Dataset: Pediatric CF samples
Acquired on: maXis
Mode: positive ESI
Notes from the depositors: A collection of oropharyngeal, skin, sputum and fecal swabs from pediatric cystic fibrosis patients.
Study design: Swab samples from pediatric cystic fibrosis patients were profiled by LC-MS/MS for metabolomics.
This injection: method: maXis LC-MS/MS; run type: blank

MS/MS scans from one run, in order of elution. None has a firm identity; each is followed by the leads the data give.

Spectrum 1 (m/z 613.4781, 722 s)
Top, > 70 %: m/z 309.2765 [C20H37O2+]
High, 30–70 %: m/z 301.1762
Mid, 10–30 %: m/z 310.2786, 329.2074, 613.4828 [precursor]
Low, ≤ 10 %: m/z 119.9746, 145.1018, 229.1519, 299.1557, 411.3654, 438.3420, 558.4624, 610.3404, 610.5132, 611.3380, 611.4521
Ion formula probably C39H65O5+. A better scan would help confirm this.

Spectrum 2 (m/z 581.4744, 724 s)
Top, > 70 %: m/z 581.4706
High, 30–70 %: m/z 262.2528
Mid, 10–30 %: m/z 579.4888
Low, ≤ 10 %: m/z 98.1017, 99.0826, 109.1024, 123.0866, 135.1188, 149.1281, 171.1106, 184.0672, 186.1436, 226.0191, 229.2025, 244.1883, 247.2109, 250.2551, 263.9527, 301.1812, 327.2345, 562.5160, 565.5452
Ion formula probably C33H66NaO6+. This ion alone may not settle the call.

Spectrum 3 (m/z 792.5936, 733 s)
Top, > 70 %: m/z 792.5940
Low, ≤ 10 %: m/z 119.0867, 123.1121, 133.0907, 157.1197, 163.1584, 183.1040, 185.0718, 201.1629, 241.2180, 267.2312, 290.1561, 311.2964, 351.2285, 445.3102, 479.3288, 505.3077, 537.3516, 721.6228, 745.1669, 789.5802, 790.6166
Ion formula probably C44H83NNaO9+. This ion alone may not settle the call.

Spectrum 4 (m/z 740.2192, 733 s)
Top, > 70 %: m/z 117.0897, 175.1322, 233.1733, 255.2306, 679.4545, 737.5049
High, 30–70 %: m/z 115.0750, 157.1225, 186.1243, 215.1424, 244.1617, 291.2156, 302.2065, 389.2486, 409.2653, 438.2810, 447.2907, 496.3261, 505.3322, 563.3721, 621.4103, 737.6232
By mass alone: 157.1225 C9H17O2+, 115.0750 C6H11O2+.

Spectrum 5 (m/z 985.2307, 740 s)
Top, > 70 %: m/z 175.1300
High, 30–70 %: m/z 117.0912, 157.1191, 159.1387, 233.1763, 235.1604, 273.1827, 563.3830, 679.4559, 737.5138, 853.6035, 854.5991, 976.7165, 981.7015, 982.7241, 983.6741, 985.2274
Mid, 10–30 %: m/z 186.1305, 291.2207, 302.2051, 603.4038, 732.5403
By mass alone: 117.0912 C6H13O2+.

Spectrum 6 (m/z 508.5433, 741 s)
Top, > 70 %: m/z 508.5437 [precursor]
Mid, 10–30 %: m/z 284.2947 [C18H38NO+]
Low, ≤ 10 %: m/z 130.0935, 133.0978, 159.1173, 177.1613, 195.9676, 227.2618, 246.9772, 254.2462 [C16H32NO+], 268.2913, 282.2757, 283.2976 [C19H39O+], 285.2978, 286.3021, 315.0550, 437.2271, 466.5444, 506.4079
Ion formula probably C34H70NO+.
Chance of each structure for C34H69NO [M+H]+: 0.38 N-hexadecyloctadecanamide, CCCCCCCCCCCCCCCCCC(=O)NCCCCCCCCCCCCCCCC | 0.62 other

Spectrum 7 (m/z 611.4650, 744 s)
Top, > 70 %: m/z 309.2763 [C20H37O2+]
High, 30–70 %: m/z 609.3409
Mid, 10–30 %: m/z 310.2815, 609.4945
Low, ≤ 10 %: m/z 84.8746, 133.0826, 239.1019, 265.2498, 299.0568, 299.2076, 311.1968, 327.2133, 329.2204, 355.0672, 375.0748, 397.0573, 415.0410, 551.4418 [C37H59O3+ (loss of C2H4O2)], 552.4453, 611.4581 [precursor]
Ion formula probably C39H63O5+. A better scan would help confirm this.

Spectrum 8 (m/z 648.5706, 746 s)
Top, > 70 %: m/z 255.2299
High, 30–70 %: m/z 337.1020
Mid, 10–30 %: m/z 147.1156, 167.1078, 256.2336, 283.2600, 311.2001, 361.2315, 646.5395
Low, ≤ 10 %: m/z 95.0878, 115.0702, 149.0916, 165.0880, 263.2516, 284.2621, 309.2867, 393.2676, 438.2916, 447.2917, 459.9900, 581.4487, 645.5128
By mass alone: 149.0916 C5H13N2O3+, 147.1156 C11H15+.

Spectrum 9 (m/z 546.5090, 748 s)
Top, > 70 %: m/z 283.2623 [C18H35O2+]
Mid, 10–30 %: m/z 284.2691
Low, ≤ 10 %: m/z 119.1003, 157.1067, 175.1092, 189.0862, 194.0764, 195.1163, 195.9652, 214.0929, 233.1447, 237.0698, 255.2391, 262.2516 [C18H32N+], 276.0303, 276.0801, 285.2735, 296.9059, 337.1101, 364.0495, 479.4638, 544.2664
C32H68NO5+; most likely C32H64O5 as [M+NH4]+. No structure assigned. A better scan would help confirm this.
Chance of each structure for C32H64O5 [M+NH4]+: 0.38 2-[2-(2-decoxyethoxy)ethoxy]ethyl hexadecanoate, CCCCCCCCCCCCCCCC(=O)OCCOCCOCCOCCCCCCCCCC | 0.62 other

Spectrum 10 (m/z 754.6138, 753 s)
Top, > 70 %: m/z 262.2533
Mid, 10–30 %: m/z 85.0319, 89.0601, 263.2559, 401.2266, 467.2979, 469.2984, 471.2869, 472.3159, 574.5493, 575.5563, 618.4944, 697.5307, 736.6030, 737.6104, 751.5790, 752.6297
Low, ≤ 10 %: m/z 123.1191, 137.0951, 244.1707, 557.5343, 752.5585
Ion formula probably C44H84NO8+. A better scan would help confirm this.

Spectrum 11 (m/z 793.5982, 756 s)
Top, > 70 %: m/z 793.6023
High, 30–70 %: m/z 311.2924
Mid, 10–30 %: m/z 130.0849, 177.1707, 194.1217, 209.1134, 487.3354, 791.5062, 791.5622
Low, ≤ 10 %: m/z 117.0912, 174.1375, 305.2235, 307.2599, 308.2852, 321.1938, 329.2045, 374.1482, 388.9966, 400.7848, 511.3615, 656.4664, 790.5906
By mass alone: 117.0912 C6H13O2+.

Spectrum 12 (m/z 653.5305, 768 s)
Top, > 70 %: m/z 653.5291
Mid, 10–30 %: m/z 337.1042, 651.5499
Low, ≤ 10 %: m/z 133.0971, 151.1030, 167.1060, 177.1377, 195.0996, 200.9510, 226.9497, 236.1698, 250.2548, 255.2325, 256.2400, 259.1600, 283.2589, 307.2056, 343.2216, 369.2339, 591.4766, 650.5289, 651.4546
By mass alone: 133.0971 C5H13N2O2+.

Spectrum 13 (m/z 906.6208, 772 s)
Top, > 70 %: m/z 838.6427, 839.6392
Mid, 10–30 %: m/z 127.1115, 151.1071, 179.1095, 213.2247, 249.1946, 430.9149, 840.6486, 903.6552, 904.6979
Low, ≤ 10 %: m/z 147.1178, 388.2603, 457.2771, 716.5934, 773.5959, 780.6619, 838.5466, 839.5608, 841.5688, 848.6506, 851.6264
By mass alone: 151.1071 C5H15N2O3+, 127.1115 C8H15O+.

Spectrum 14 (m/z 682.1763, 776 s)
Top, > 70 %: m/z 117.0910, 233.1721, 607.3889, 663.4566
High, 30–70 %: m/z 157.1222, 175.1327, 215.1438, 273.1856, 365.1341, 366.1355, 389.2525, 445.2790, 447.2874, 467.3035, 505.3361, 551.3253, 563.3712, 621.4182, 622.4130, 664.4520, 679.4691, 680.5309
By mass alone: 157.1222 C9H17O2+, 117.0910 C6H13O2+.

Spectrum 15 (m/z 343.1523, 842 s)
Top, > 70 %: m/z 105.0328 [C7H5O+]
Mid, 10–30 %: m/z 106.0379, 210.9001, 229.9990, 246.9058
Low, ≤ 10 %: m/z 158.9903, 163.0864, 202.8817, 215.0168, 218.8701, 219.8660, 228.8342, 240.8390, 272.8288, 277.9368, 289.9707, 291.8793, 294.9210, 308.9268, 309.8602
Ion formula probably C20H23O5+.
